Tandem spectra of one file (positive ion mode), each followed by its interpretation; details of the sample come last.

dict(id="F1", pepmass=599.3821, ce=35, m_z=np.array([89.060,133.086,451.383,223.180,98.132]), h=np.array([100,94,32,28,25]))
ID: By mass alone: 133.086 C6H13O3+, 89.060 C4H9O2+. Possible markers: 133.086 (polyethylene glycol unit), 89.060 (polyethylene glycol unit). The spectrum may be mixed. RT = 893 s

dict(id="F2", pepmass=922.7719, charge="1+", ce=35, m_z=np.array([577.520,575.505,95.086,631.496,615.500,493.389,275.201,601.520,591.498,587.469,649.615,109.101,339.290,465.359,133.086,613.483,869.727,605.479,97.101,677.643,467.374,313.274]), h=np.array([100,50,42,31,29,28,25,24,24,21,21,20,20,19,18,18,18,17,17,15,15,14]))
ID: By mass alone: 133.086 C6H13O3+, 109.101 C8H13+, 97.101 C7H13+, 95.086 C7H11+. Possible markers: 133.086 (polyethylene glycol unit). RT = 863 s

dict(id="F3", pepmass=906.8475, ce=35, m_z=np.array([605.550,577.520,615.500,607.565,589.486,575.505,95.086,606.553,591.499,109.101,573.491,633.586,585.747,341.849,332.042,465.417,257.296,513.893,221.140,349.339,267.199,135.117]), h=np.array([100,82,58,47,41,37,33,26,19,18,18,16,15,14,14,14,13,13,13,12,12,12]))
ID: Tentative composition C57H112NO6+. The spectrum may be mixed. RT = 881 s.
Peak formulas, by exact mass: 607.565 C39H75O4+; 605.550 C39H73O4+; 577.520 C37H69O4+; 267.199 C19H25N+•; 109.101 C8H13+; 95.086 C7H11+

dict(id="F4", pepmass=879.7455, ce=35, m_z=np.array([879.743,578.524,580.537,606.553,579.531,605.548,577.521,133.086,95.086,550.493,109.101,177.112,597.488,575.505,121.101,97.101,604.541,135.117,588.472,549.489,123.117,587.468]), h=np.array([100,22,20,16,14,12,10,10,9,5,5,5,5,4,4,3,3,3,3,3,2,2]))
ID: Tentative composition C57H99O6+. Class: Glycerolipids. A better scan would help confirm this. (p = 0.80) The spectrum may be mixed. RT = 868 s.
Peak formulas, by exact mass: 879.743 precursor; 605.548 C39H73O4+; 604.541 C39H72O4+•; 597.488 C39H65O4+; 587.468 C37H63O5+; 577.521 C37H69O4+; 575.505 C37H67O4+; 549.489 C35H65O4+; 123.117 C9H15+; 109.101 C8H13+; 97.101 C7H13+; 95.086 C7H11+

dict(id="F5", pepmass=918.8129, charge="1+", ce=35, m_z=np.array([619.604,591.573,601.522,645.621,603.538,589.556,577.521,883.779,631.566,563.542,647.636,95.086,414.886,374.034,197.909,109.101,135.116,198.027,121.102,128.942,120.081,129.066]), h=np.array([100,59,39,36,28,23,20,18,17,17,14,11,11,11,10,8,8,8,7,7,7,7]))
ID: Tentative composition C57H108NO7+. RT = 873 s.
Peak formulas, by exact mass: 883.779 C57H103O6+ loss of H2O + NH3; 647.636 C43H83O3+; 645.621 C43H81O3+; 631.566 C41H75O4+; 619.604 C41H79O3+; 601.522 C39H69O4+; 591.573 C39H75O3+; 589.556 C39H73O3+; 577.521 C37H69O4+; 563.542 C37H71O3+; 109.101 C8H13+; 95.086 C7H11+

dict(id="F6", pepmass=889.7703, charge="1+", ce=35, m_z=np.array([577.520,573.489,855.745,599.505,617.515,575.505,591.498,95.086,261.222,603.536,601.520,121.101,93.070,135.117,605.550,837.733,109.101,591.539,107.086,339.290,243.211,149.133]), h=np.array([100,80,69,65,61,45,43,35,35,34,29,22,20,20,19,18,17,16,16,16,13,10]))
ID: Tentative composition C55H102NO7+. RT = 865 s

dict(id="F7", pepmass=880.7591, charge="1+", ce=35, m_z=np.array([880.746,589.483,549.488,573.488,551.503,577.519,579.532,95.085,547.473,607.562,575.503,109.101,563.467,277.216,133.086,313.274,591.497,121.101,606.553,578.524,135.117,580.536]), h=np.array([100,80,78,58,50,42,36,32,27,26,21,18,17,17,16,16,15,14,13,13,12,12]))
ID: By mass alone: 109.101 C8H13+, 95.085 C7H11+. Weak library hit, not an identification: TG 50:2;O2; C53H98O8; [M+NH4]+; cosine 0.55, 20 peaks. The spectrum may be mixed. RT = 870 s

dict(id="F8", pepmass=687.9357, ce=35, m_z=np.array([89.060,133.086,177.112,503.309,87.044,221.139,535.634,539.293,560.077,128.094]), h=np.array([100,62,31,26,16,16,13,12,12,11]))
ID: By mass alone: 133.086 C6H13O3+, 89.060 C4H9O2+, 87.044 C4H7O2+. Possible markers: 133.086 (polyethylene glycol unit), 89.060 (polyethylene glycol unit). The spectrum may be mixed. RT = 900 s

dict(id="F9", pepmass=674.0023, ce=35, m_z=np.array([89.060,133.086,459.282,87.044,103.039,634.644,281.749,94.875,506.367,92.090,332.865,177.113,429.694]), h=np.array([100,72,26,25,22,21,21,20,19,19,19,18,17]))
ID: By mass alone: 133.086 C6H13O3+, 103.039 C4H7O3+, 89.060 C4H9O2+, 87.044 C4H7O2+. Possible markers: 133.086 (polyethylene glycol unit), 89.060 (polyethylene glycol unit). The spectrum may be mixed. RT = 896 s

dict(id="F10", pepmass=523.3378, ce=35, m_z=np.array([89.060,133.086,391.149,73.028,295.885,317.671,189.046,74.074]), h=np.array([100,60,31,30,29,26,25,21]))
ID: By mass alone: 133.086 C6H13O3+, 89.060 C4H9O2+, 73.028 C3H5O2+. Possible markers: 133.086 (polyethylene glycol unit), 89.060 (polyethylene glycol unit). RT = 881 s

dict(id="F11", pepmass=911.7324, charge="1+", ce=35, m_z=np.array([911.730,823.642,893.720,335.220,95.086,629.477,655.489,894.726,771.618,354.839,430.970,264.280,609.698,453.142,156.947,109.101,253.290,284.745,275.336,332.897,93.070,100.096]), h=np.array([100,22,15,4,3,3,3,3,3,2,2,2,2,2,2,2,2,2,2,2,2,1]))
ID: Tentative composition C55H100NaO8+. RT = 869 s.
Peak formulas, by exact mass: 911.730 precursor; 894.726 C55H99NaO7+•; 893.720 C55H98NaO7+ loss of H2O; 823.642 C50H88NaO7+ loss of C5H12O; 655.489 C39H68NaO6+; 335.220 C18H32NaO4+; 253.290 C18H37+; 109.101 C8H13+; 95.086 C7H11+; 93.070 C7H9+

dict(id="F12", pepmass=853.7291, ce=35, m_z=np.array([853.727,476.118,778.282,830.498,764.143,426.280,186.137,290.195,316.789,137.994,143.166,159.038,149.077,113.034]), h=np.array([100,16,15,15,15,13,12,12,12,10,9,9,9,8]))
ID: Composition C53H98NaO6+; not identified further. Another ion of the same compound would help confirm this. RT = 874 s

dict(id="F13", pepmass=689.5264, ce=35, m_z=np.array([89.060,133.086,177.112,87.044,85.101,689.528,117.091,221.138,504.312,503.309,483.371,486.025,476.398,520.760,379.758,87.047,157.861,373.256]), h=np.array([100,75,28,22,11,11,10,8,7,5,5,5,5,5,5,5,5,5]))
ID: By mass alone: 133.086 C6H13O3+, 117.091 C6H13O2+, 89.060 C4H9O2+, 87.044 C4H7O2+, 85.101 C6H13+. Possible markers: 133.086 (polyethylene glycol unit), 89.060 (polyethylene glycol unit). The spectrum may be mixed. RT = 872 s

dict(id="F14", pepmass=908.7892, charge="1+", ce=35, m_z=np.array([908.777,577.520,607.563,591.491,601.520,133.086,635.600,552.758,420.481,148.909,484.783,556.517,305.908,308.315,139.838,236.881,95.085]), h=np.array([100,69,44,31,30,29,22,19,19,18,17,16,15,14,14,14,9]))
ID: By mass alone: 133.086 C6H13O3+, 95.085 C7H11+. Possible markers: 133.086 (polyethylene glycol unit). RT = 879 s

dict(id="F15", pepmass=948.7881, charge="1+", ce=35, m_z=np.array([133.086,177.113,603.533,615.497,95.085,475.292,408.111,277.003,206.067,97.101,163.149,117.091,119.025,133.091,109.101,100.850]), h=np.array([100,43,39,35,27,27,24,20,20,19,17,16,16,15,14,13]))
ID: By mass alone: 133.086 C6H13O3+, 117.091 C6H13O2+, 109.101 C8H13+, 97.101 C7H13+, 95.085 C7H11+. Possible markers: 133.086 (polyethylene glycol unit). The spectrum may be mixed. RT = 863 s

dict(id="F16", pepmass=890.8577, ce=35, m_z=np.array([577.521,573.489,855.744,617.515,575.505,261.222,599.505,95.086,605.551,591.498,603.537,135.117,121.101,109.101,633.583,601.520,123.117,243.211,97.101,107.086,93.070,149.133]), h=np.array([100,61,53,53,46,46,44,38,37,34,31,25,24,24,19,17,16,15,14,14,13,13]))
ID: Tentative composition C57H112NO5+. The spectrum may be mixed. RT = 867 s.
Peak formulas, by exact mass: 633.583 C41H77O4+; 605.551 C39H73O4+; 577.521 C37H69O4+; 261.222 C18H29O+; 243.211 C18H27+; 149.133 C11H17+; 123.117 C9H15+; 109.101 C8H13+; 107.086 C8H11+; 97.101 C7H13+; 95.086 C7H11+; 93.070 C7H9+

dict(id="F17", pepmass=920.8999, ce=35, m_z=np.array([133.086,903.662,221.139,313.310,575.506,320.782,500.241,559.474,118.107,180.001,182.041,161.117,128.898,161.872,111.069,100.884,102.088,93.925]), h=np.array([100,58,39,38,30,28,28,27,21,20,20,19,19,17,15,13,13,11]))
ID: By mass alone: 161.117 C8H17O3+, 133.086 C6H13O3+. Possible markers: 133.086 (polyethylene glycol unit). RT = 876 s

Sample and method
Source: Homo sapiens
Mass spectrometer: Obitrap ID-X Tribrid
Study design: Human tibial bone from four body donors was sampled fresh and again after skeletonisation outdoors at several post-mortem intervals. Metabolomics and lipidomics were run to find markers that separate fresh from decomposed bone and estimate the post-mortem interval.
Decomposition stage: Fresh
Clinical group: deceased body donor
Time: 2-10 days (fresh, pre-placement)
Method: reversed-phase C18, positive ESI, lipidomics
Material: tibial bone
Project: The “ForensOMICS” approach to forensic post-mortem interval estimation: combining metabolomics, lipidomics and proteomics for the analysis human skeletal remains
